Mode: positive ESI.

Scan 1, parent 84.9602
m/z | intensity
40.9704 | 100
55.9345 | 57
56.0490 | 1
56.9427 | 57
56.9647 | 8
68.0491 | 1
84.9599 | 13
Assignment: Likely inorganic or metal-containing ion.

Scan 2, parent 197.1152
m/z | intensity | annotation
41.0370 | 6 | 
53.9382 | 7 | 
60.0449 | 3 | 
68.9818 | 9 | 
81.0173 | 15 | 
81.0329 | 5 | C5H5O+
96.9372 | 4 | 
124.1137 | 12 | 
136.9681 | 3 | 
139.0728 | 100 | C6H12NaO2+
148.9675 | 11 | 
150.9520 | 2 | 
160.9116 | 6 | 
164.9588 | 23 | 
197.1127 | 15 | precursor
Assignment: Likely formula C9H18O3 ([M+Na]+, ion C9H18NaO3+).
Ranked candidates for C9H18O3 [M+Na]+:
- 2,4,6-Triethyl-1,3,5-trioxane, CCC1OC(CC)OC(CC)O1 0.14
- none of these 0.86

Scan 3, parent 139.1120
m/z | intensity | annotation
41.0389 | 28 | C3H5+
43.0182 | 14 | C2H3O+
43.0552 | 18 | 
45.0345 | 6 | 
55.0546 | 18 | C4H7+
57.0705 | 7 | C4H9+
69.0338 | 100 | C4H5O+
69.0703 | 9 | C5H9+
77.0389 | 9 | C6H5+
79.0538 | 4 | 
81.0700 | 5 | C6H9+
83.0495 | 7 | C5H7O+
93.0692 | 7 | C7H9+
97.0644 | 11 | C6H9O+
105.0701 | 5 | C8H9+
120.9520 | 4 | 
121.1008 | 4 | 
139.1120 | 8 | precursor
Assignment: Likely Isophorone, CC1=CC(=O)CC(C)(C)C1 (C9H14O, [M+H]+).
Ranked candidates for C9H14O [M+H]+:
- Isophorone, CC1=CC(=O)CC(C)(C)C1 0.74
- 3,4,5-trimethylcyclohex-2-en-1-one, CC1=CC(=O)CC(C)C1C 0.10
- 4-ethyl-3,4-dimethylcyclopent-2-en-1-one, CCC1(C)CC(=O)C=C1C 0.04
- 3,5,6-trimethylcyclohex-2-en-1-one, CC1=CC(=O)C(C)C(C)C1 0.03
- none of these 0.09

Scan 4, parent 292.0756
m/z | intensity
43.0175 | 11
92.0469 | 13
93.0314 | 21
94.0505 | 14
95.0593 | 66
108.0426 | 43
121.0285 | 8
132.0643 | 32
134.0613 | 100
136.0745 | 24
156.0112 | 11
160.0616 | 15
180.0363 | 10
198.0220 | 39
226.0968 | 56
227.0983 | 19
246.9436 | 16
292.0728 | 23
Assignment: Low-mass fragments fit 43.0175 C2H3O+. No formula scored well. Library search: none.

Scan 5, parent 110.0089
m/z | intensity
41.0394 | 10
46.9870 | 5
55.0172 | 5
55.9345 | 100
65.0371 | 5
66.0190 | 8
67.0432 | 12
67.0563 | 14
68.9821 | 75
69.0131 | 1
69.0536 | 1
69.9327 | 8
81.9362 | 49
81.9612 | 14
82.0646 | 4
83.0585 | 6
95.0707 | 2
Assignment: Likely inorganic or metal-containing ion.

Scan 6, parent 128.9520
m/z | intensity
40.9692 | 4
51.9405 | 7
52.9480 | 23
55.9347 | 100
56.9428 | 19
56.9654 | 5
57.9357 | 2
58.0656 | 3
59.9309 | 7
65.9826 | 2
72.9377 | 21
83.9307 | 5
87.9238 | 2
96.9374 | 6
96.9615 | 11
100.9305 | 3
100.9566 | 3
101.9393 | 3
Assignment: Likely inorganic or metal-containing ion.

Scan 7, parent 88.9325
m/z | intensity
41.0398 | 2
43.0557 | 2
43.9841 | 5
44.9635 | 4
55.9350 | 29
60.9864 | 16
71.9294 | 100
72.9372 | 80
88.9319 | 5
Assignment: Likely inorganic or metal-containing ion.

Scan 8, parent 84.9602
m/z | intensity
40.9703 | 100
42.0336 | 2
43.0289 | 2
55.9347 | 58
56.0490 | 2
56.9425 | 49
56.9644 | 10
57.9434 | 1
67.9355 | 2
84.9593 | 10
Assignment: Likely inorganic or metal-containing ion.

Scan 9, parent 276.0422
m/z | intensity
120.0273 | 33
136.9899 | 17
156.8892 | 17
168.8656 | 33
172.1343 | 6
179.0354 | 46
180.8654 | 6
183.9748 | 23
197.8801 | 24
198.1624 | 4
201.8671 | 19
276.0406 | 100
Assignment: Best ion formula, uncertain: C10H11N3NaO3S+.

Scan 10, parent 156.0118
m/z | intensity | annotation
43.0193 | 3 | 
51.9400 | 2 | 
53.0396 | 2 | 
56.9399 | 1 | 
58.9598 | 1 | 
65.0392 | 100 | C5H5+
68.9667 | 2 | 
80.0482 | 24 | 
83.9302 | 5 | 
84.9588 | 1 | 
92.0497 | 72 | C6H6N+
95.0847 | 3 | 
96.9357 | 2 | 
107.9551 | 2 | 
108.0438 | 38 | C6H6NO+
110.9629 | 5 | 
130.0586 | 1 | 
Assignment: [M+H-H2O]+ of C6H7NO3S; best candidate, uncertain: Aniline-2-sulfonic acid, Nc1ccccc1S(=O)(=O)O. Class: Benzene and substituted derivatives.
Ranked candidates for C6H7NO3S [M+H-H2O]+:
- Aniline-2-sulfonic acid, Nc1ccccc1S(=O)(=O)O 0.51
- Sulfanilic acid, Nc1ccc(S(=O)(=O)O)cc1 0.05
- none of these 0.44

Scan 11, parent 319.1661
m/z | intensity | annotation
60.0799 | 50 | C3H10N+
81.0335 | 10 | C5H5O+
85.0279 | 100 | C4H5O2+
86.0963 | 17 | C5H12N+
130.0645 | 68 | C9H8N+
143.0034 | 12 | 
144.1024 | 28 | C7H14NO2+
168.8650 | 9 | 
171.0109 | 14 | 
176.0696 | 30 | C10H10NO2+
185.9335 | 16 | 
209.1061 | 14 | 
210.9141 | 16 | 
212.9388 | 20 | 
223.8131 | 13 | 
260.0901 | 25 | 
260.1477 | 13 | 
319.1623 | 25 | precursor
Assignment: Likely formula C17H22N2O4 ([M+H]+, ion C17H23N2O4+).
Ranked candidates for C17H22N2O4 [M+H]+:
- C[N+](C)(C)CC(CC(=O)[O-])OC(=O)Cc1c[nH]c2ccccc12 0.23
- C[N+](C)(C)CC(CC(=O)[O-])OC(=O)Cn1ccc2ccccc21 (in silico) 0.03
- none of these 0.74

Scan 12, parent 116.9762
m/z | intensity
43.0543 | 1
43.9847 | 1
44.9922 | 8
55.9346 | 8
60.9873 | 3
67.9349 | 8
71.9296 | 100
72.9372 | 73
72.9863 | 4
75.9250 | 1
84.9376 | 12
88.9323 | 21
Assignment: Likely inorganic or metal-containing ion.

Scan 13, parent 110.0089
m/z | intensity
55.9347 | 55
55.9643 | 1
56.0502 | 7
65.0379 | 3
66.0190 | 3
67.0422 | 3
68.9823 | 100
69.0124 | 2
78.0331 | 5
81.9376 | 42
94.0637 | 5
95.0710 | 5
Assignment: Likely inorganic or metal-containing ion.

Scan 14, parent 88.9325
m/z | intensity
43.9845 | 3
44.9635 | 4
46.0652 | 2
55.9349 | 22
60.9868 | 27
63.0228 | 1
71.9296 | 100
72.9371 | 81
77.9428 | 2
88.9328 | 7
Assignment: Likely inorganic or metal-containing ion.

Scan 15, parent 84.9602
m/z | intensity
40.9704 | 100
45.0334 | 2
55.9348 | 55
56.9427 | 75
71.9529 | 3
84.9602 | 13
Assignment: Likely inorganic or metal-containing ion.

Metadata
Organism or sample type: Homo sapiens
MS platform: 6545 Q-TOF LC/MS
Dose: 05 uL injection
Data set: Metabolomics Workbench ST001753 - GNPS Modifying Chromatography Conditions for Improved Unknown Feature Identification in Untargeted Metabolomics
